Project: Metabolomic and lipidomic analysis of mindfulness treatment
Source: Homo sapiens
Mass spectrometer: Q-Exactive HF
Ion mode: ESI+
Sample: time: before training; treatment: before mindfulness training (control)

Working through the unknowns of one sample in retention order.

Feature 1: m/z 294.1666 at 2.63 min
strong (>30%): 248.1615 [C13H23NNaO2+ loss of CH2O2]
medium (5-30%): 266.1720 [C13H25NNaO3+ loss of CO] 294.1671 [C14H25NNaO4+ (precursor)]
ID: Ion formula C14H25NNaO4+; adduct and structure open. A better scan would help confirm this.

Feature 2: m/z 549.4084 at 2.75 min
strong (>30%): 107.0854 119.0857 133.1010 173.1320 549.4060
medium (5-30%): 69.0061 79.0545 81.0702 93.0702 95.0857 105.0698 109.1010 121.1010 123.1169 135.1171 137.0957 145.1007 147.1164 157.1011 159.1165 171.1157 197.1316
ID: Ranked ion formulas (unconfirmed): C40H53O+ 0.57; C35H58NaOS+ 0.19; C28H57N2O8+ 0.16. Under C40H53O+: assigned ions: 173.1320 C13H17+, 159.1165 C12H15+, 157.1011 C12H13+, 147.1164 C11H15+, 145.1007 C11H13+, 137.0957 C9H13O+, 135.1171 C10H15+, 133.1010 C10H13+, 123.1169 C9H15+, 121.1010 C9H13+, 119.0857 C9H11+, 109.1010 C8H13+, 107.0854 C8H11+, 105.0698 C8H9+, 95.0857 C7H11+, 93.0702 C7H9+, 81.0702 C6H9+, 79.0545 C6H7+. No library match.

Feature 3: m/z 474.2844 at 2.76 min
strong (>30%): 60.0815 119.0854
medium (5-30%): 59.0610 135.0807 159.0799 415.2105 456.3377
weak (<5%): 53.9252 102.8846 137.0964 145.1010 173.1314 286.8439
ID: By mass alone: 135.0807 C9H11O+, 119.0854 C9H11+, 60.0815 C3H10N+, 59.0610 C2H7N2+. No confident formula. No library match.

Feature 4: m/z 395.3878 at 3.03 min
strong (>30%): 69.0704 [C5H9+] 83.0859 [C6H11+] 95.0856 [C7H11+] 97.1012 [C7H13+] 109.1013 [C8H13+] 123.1170 [C9H15+] 395.3877 [C26H51O2+ (precursor)]
medium (5-30%): 50.0038 55.0548 [C4H7+] 57.0704 [C4H9+] 67.0548 [C5H7+] 81.0702 [C6H9+] 111.1165 [C8H15+] 137.1319 [C10H17+] 149.1322 [C11H17+] 151.1477 [C11H19+] 165.1625 191.1791 [C14H23+] 205.0884 207.0515 207.0749 261.0414
ID: C26H51O2+; most likely C26H50O2 as [M+H]+. No structure assigned. A better scan would help confirm this.

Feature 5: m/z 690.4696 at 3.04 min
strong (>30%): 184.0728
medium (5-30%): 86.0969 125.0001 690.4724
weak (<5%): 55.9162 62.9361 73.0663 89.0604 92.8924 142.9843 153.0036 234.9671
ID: By mass alone: 86.0969 C5H12N+. Ranked ion formulas (unconfirmed): C36H69NO9P+ 0.26. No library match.

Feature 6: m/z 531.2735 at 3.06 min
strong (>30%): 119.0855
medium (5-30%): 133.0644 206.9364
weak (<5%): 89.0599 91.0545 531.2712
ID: By mass alone: 119.0855 C9H11+. Ranked ion formulas (unconfirmed): C28H44NaO6S+ 0.10. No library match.

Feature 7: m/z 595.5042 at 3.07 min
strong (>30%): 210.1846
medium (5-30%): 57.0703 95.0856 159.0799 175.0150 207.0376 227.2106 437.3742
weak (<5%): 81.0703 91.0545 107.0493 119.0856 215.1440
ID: By mass alone: 95.0856 C7H11+, 57.0703 C4H9+. No confident formula. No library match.

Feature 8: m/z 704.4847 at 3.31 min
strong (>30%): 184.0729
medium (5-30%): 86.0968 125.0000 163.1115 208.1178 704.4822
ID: Ranked ion formulas (unconfirmed): C37H71NO9P+ 0.74. The first would be C37H70NO9P as [M+H]+. Under C37H71NO9P+: fragment formulas: 208.1178 C8H18NO5+, 184.0729 C5H15NO4P+, 163.1115 C11H15O+, 125.0000 C2H6O4P+, 86.0968 C5H12N+. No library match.

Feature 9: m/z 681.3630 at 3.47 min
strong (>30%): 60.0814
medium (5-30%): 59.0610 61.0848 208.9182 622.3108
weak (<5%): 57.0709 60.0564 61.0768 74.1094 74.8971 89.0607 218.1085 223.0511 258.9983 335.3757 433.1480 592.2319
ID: By mass alone: 60.0814 C3H10N+, 59.0610 C2H7N2+. No confident formula. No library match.

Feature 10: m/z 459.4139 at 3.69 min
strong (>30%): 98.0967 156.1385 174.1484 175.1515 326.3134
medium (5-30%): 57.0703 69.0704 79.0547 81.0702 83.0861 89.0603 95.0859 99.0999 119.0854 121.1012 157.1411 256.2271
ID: By mass alone: 156.1385 C9H18NO+, 121.1012 C9H13+, 119.0854 C9H11+, 98.0967 C6H12N+, 95.0859 C7H11+, 89.0603 C4H9O2+, 83.0861 C6H11+, 81.0702 C6H9+, 79.0547 C6H7+, 69.0704 C5H9+, 57.0703 C4H9+. No confident formula. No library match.

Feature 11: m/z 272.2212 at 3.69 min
strong (>30%): 69.0705 [C5H9+] 81.0702 [C6H9+] 83.0857 [C6H11+] 97.1015 [C7H13+] 109.1014 [C8H13+] 121.1010 [C9H13+] 135.1164 [C10H15+] 191.1789 [C14H23+ loss of CH7NO3] 206.8724 209.1890
medium (5-30%): 54.9927 55.0548 [C4H7+] 57.0705 [C4H9+] 67.0547 [C5H7+] 85.0653 [C5H9O+] 93.0702 [C7H9+] 95.0858 [C7H11+] 107.0858 [C8H11+] 111.1171 [C8H15+] 123.1167 [C9H15+] 139.1107 149.1320 [C11H17+]
ID: Ion formula C15H30NO3+; adduct and structure open.

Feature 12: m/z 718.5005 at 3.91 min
strong (>30%): 184.0728 [C5H15NO4P+]
medium (5-30%): 86.0968 [C5H12N+] 718.4968 [C38H73NO9P+ (precursor)]
weak (<5%): 80.9882 134.8387 327.7666 470.5116 549.3601 603.6567 639.6901
ID: Ion formula probably C38H73NO9P+.

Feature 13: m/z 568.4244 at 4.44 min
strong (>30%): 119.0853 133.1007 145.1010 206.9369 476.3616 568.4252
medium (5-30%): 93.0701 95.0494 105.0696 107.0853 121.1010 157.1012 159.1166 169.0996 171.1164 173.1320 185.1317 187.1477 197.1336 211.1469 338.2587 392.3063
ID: By mass alone: 173.1320 C13H17+, 171.1164 C13H15+, 159.1166 C12H15+, 157.1012 C12H13+, 145.1010 C11H13+, 133.1007 C10H13+, 121.1010 C9H13+, 119.0853 C9H11+, 107.0853 C8H11+, 105.0696 C8H9+, 95.0494 C6H7O+, 93.0701 C7H9+. No confident formula. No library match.

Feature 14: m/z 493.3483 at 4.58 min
strong (>30%): 57.0705 [C4H9+] 327.2525 [C19H35O4+] 493.3492 [C27H50NaO6+ (precursor)]
weak (<5%): 90.9769 151.0415 220.9347 288.9211 319.2035 349.2327 430.9921
ID: Ion formula probably C27H50NaO6+.

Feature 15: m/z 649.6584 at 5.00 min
strong (>30%): 312.3250 [C20H42NO+] 338.3403
medium (5-30%): 206.9205
weak (<5%): 55.0550 57.0704 [C4H9+] 69.0702 83.0858 [C6H11+] 97.1013 102.0917 107.0855 114.0912 251.8868 335.3586
ID: Ion formula probably C42H85N2O2+. Class: Fatty Acyls.
